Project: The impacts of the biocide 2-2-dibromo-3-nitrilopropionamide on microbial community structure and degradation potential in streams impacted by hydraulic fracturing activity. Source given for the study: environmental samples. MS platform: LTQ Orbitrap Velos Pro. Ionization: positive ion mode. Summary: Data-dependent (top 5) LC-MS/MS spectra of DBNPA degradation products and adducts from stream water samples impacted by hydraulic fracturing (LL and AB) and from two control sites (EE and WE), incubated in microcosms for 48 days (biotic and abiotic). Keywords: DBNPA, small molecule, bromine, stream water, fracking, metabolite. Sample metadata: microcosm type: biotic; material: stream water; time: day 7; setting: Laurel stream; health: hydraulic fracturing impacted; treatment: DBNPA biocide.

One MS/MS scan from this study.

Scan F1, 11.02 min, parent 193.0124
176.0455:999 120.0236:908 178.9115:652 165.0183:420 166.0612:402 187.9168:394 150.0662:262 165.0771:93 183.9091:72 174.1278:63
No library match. No confident formula.
